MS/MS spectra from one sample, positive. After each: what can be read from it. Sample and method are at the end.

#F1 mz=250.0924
84.0811=0.088, 93.0446=0.044 C5H5N2+, 94.0407=0.086 C4H4N3+, 99.0133=0.038, 107.0466=0.041, 110.0715=0.077 C5H8N3+, 115.0585=0.050, 119.0360=0.192 C5H3N4+, 122.0428=0.038, 130.0971=0.037, 131.0915=0.046, 133.0677=0.040, 136.0617=1.000 C5H6N5+, 137.0441=0.075, 137.0649=0.129, 158.0827=0.049, 203.9416=0.080, 211.1040=0.035, 235.1096=0.036
Annotation: C10H12N5O3+; most likely C10H11N5O3 as [M+H]+. No structure assigned. This scan alone may not settle the call. It comes off at 66 s.
Candidates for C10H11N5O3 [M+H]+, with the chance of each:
  0.09 Nc1ncnc2c1ncn2C1OC(CO)C=C1O
  0.05 Nc1ncnc2c1ncn2C1C=C(O)C(CO)O1 (in silico)
  0.03 Nc1ncnc2c1ncn2C1OC(CO)C2OC21
  0.83 something else

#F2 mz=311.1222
84.0459=0.273, 84.0822=0.246, 91.0567=0.285, 92.0597=0.054, 95.0505=0.284, 109.0620=0.045, 110.0712=0.083, 116.0706=0.078 C5H10NO2+, 119.0493=0.646 C8H7O+, 120.0823=0.099, 121.0659=0.053, 123.0448=0.591 C7H7O2+, 124.0394=0.075 C6H6NO2+, 129.0668=0.055 C5H9N2O2+, 130.0514=0.043, 136.0756=1.000 C8H10NO+ tyrosine immonium, 137.0583=0.057, 137.0748=0.073, 147.0433=0.349 C9H7O2+, 148.0524=0.058, 148.1103=0.072, 161.0951=0.043 C11H13O+, 165.0560=0.119, 176.1189=0.046, 202.0835=0.243, 209.1283=0.041 C11H17N2O2+, 248.0911=0.065 C13H14NO4+ (loss of CH5NO2), 272.0361=0.042
Annotation: [M+H]+ of C14H18N2O6, probably Glutamyltyrosine, NC(CCC(=O)NC(Cc1ccc(O)cc1)C(=O)O)C(=O)O. Likely class: Carboxylic acids and derivatives. It comes off at 80 s.
Candidates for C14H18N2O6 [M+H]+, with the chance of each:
  0.89 Glutamyltyrosine, NC(CCC(=O)NC(Cc1ccc(O)cc1)C(=O)O)C(=O)O
  0.11 something else

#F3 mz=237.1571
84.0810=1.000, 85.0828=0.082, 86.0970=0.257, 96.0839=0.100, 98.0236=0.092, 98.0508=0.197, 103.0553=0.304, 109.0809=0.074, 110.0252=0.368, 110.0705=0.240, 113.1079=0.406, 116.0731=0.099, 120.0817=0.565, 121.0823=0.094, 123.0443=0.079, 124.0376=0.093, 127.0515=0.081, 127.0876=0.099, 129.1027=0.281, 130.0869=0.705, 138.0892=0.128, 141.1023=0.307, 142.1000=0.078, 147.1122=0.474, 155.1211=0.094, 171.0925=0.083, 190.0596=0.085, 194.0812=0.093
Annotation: Low-mass fragments fit 147.1122 C6H15N2O2+, 130.0869 C6H12NO2+, 129.1027 C6H13N2O+, 113.1079 C6H13N2+, 86.0970 C5H12N+, 84.0810 C5H10N+. Commonly read as 86.0970 (leucine or isoleucine immonium), 84.0810 (lysine or pipecolate immonium), though other structures fit. Formula: undetermined. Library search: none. It comes off at 87 s.

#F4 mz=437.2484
84.0466=0.093, 86.0986=0.094, 102.0546=0.110 C4H8NO2+, 110.0718=0.392 C5H8N3+, 124.1092=0.072, 129.0647=0.090, 136.0740=0.317, 144.0654=0.102 C6H10NO3+, 156.0761=1.000 C6H10N3O2+, 157.0771=0.064, 157.1312=0.083, 158.0944=0.088, 165.0524=0.110, 166.0580=0.065, 169.0949=0.080, 175.1207=0.063, 182.0792=0.141 C7H10N4O2+•, 185.0818=0.070, 201.1197=0.096, 203.1053=0.070, 207.1240=0.115, 209.1000=0.069, 212.1049=0.212, 213.1018=0.070 C13H13N2O+, 235.1170=0.543, 236.1138=0.066 C10H14N5O2+, 253.1321=0.270 C13H19NO4+•, 293.1072=0.093
Annotation: C20H33N6O5+; most likely C20H32N6O5 as [M+H]+. No structure assigned. This scan alone may not settle the call. It comes off at 114 s.
Candidates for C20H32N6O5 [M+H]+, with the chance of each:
  0.09 CCC(C)C(NC(=O)C(C)N)C(=O)N1CCCC1C(=O)NC(Cc1cnc[nH]1)C(=O)O (in silico)
  0.06 CC(C)CC(NC(=O)C(C)N)C(=O)N1CCCC1C(=O)NC(Cc1cnc[nH]1)C(=O)O (in silico)
  0.85 something else

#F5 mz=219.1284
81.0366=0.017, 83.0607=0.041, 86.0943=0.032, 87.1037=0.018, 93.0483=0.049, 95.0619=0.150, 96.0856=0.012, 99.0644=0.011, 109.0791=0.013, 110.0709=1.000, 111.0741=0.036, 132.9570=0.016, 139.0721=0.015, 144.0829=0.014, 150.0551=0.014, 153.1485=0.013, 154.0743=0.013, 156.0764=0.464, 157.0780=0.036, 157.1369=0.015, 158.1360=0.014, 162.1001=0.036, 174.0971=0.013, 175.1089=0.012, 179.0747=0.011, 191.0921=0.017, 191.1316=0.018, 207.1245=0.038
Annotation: Formula: undetermined. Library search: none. It comes off at 119 s.

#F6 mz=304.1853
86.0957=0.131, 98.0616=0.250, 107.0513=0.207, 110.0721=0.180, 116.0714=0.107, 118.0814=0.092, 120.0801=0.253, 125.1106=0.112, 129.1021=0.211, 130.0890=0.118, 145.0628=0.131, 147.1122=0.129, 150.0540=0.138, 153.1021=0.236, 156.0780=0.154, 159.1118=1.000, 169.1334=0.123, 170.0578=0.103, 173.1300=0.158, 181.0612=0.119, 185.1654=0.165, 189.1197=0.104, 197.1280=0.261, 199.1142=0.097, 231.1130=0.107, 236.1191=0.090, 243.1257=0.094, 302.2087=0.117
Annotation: Low-mass fragments fit 147.1122 C6H15N2O2+, 120.0801 C8H10N+, 86.0957 C5H12N+. Commonly read as 120.0801 (phenylalanine immonium), though other structures fit. Candidate ion formulas, none certain: C13H26N3O5+, score 0.23. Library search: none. It comes off at 122 s.

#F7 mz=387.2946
84.0460=0.169, 84.0824=0.959, 85.0869=0.141, 86.0976=0.335, 96.0840=0.085, 102.0545=0.127 C4H8NO2+, 112.0785=0.083, 112.1130=0.135 C7H14N+, 124.0409=0.094, 129.0626=0.102, 129.0981=0.137, 129.1396=0.198 C7H17N2+, 130.0857=0.081 C6H12NO2+, 138.1279=0.459 C9H16N+, 139.1272=0.081, 140.1073=0.105 C8H14NO+, 141.0670=0.189, 159.0761=0.643 C6H11N2O3+, 175.1437=0.145 C8H19N2O2+, 183.1488=1.000 C10H19N2O+, 183.1832=0.086, 184.1564=0.095, 211.1799=0.121 C12H23N2O+, 228.2082=0.306, 229.2049=0.091, 256.2039=0.136, 274.2117=0.295 C13H28N3O3+, 387.2943=0.276 C19H39N4O4+ (precursor)
Annotation: C19H39N4O4+; most likely C19H38N4O4 as [M+H]+. No structure assigned. This scan alone may not settle the call. It comes off at 123 s.

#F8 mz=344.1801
84.0444=0.155 C4H6NO+, 102.0566=0.206, 110.0731=0.221, 112.0732=0.127, 116.0756=0.133, 118.0845=0.137, 127.0867=0.146 C6H11N2O+, 129.1027=0.305 C6H13N2O+, 130.0672=0.136, 130.0852=0.343 C6H12NO2+, 138.0892=0.229, 147.1109=0.263, 155.1168=0.179 C8H15N2O+, 169.0978=0.243 C8H13N2O2+, 173.0950=0.339, 182.1291=0.751 C9H16N3O+, 183.1125=1.000 C9H15N2O2+, 185.0969=0.141 C13H13O+, 187.1060=0.209, 195.0845=0.130, 199.1064=0.658 C9H15N2O3+, 200.1039=0.167 C8H14N3O3+, 200.1381=0.364 C9H18N3O2+, 203.1019=0.190 C8H15N2O4+, 215.1375=0.282, 225.1015=0.200 C14H13N2O+, 227.1009=0.281, 229.1216=0.246 C13H15N3O+•
Annotation: C15H26N3O6+; most likely C15H25N3O6 as [M+H]+. No structure assigned. It comes off at 124 s.
Candidates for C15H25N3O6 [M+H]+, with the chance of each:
  0.10 Glu-Val-Pro, CC(C)C(NC(=O)C(N)CCC(=O)O)C(=O)N1CCCC1C(=O)O
  0.09 Glu-Pro-Val, CC(C)C(NC(=O)C1CCCN1C(=O)C(N)CCC(=O)O)C(=O)O
  0.03 CC(C)C(NC(=O)C(N)CCC(=O)N1CCCC1C(=O)O)C(=O)O (in silico)
  0.78 something else

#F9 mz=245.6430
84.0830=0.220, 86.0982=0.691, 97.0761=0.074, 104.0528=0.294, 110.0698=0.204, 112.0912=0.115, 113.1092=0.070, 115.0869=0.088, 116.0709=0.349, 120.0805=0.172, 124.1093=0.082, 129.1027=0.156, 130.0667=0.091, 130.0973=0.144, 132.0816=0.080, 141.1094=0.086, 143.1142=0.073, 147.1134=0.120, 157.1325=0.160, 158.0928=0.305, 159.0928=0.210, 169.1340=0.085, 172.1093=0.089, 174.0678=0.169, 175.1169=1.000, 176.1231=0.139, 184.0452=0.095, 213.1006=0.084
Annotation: Formula: undetermined. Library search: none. It comes off at 125 s.

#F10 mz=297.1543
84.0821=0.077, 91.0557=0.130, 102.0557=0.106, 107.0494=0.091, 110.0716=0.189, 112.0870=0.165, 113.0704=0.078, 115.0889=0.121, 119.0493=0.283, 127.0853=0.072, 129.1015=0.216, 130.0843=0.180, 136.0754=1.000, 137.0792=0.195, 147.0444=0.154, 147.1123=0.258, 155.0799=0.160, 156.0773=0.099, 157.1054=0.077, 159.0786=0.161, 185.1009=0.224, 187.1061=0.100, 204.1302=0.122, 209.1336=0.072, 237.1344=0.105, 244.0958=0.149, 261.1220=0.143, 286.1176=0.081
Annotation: Mass differences fit C2H4O2 to 237.1344. Low-mass fragments fit 147.1123 C6H15N2O2+, 113.0704 C5H9N2O+, 102.0557 C4H8NO2+. Candidate ion formulas, none certain: C13H21N4O4+, score 0.15. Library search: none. It comes off at 125 s.

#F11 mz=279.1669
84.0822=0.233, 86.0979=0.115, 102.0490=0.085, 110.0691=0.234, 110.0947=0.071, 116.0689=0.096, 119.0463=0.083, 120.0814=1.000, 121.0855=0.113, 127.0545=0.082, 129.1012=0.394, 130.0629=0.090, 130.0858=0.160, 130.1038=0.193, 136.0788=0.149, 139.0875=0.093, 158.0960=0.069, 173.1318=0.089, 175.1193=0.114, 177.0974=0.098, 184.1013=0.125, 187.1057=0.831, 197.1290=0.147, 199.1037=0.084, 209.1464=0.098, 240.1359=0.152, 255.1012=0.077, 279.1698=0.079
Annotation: Low-mass fragments fit 139.0875 C7H11N2O+. Formula: undetermined. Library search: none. It comes off at 125 s.

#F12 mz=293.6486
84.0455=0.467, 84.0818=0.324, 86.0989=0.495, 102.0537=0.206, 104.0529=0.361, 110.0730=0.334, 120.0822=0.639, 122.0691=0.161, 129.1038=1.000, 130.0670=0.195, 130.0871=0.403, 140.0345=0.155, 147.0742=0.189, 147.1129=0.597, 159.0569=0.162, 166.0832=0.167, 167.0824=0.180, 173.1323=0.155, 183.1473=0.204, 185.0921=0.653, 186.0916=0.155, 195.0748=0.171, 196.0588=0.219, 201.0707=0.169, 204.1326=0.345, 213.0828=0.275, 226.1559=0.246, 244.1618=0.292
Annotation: Low-mass fragments fit 84.0818 C5H10N+. Commonly read as 84.0818 (lysine or pipecolate immonium), though other structures fit. Formula: undetermined. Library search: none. It comes off at 126 s.

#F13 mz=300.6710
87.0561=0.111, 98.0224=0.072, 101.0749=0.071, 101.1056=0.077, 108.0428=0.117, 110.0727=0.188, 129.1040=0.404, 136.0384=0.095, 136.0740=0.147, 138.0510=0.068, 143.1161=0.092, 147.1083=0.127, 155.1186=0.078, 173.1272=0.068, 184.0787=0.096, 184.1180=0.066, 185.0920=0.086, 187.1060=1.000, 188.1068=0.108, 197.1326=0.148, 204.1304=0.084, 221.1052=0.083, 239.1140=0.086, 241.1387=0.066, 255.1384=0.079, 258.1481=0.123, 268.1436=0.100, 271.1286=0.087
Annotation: Low-mass fragments fit 87.0561 C3H7N2O+. Formula: undetermined. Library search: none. It comes off at 132 s.

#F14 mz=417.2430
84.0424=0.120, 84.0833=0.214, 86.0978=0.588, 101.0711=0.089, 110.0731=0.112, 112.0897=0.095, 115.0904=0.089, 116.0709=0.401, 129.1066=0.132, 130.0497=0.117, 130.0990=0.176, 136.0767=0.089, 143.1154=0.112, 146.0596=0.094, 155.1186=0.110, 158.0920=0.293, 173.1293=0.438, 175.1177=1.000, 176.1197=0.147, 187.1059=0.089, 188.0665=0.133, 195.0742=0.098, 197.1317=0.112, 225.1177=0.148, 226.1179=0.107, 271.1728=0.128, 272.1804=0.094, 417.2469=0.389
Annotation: C17H33N6O6+; most likely C17H32N6O6 as [M+H]+. No structure assigned. It comes off at 136 s.

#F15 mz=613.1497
84.0797=0.076, 97.0272=0.156 C3H3N3O+•, 104.0526=0.065, 130.0441=0.069, 133.0608=0.081 C4H9N2O3+, 136.0612=1.000, 147.0766=0.072 C5H11N2O3+, 150.0721=0.108, 152.0551=0.251 C4H10NO5+, 171.0702=0.069, 175.1136=0.087, 181.0459=0.086, 188.0686=0.135, 188.1019=0.060, 212.0782=0.068, 215.1383=0.060, 217.0724=0.066, 222.0871=0.083, 226.1557=0.060, 241.0781=0.080, 244.1217=0.123, 250.0877=0.188, 269.1558=0.092, 348.0668=0.399, 349.0605=0.079, 373.1870=0.112, 462.0935=0.212, 463.1153=0.086
Annotation: Tentatively Nc1nc2c(ncn2C2OC(CO)C(O)C2OP(=O)(O)OCC2OC(n3cnc4c(N)ncnc43)C(O)C2O)c(=O)[nH]1 or a related isomer (C20H25N10O11P, [M+H]+). It comes off at 136 s.
Candidates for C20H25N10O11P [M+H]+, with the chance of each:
  0.20 Nc1nc2c(ncn2C2OC(COP(=O)(O)OC3C(CO)OC(n4cnc5c(N)ncnc54)C3O)C(O)C2O)c(=O)[nH]1
  0.17 Nc1nc2c(ncn2C2OC(CO)C(OP(=O)(O)OCC3OC(n4cnc5c(N)ncnc54)C(O)C3O)C2O)c(=O)[nH]1
  0.14 Nc1nc2c(ncn2C2OC(CO)C(O)C2OP(=O)(O)OCC2OC(n3cnc4c(N)ncnc43)C(O)C2O)c(=O)[nH]1
  0.03 COC1OC(n2cnc3c(=O)[nH]c(N)nc32)C(OP(=O)(O)OCC2OC(n3cnc4c(N)ncnc43)C(O)C2O)C1O
  0.03 COC1OC(n2cnc3c(=O)[nH]c(N)nc32)C(O)C1OP(=O)(O)OCC1OC(n2cnc3c(N)ncnc32)C(O)C1O
  0.43 something else

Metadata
Species: Mus musculus
Mass spectrometer: maXis 4G
Sample metadata: extract: methanol-water (7:3); material: ileum; treatment: glycocholic acid gavage
Project: Bile acids gavage experiment
Repository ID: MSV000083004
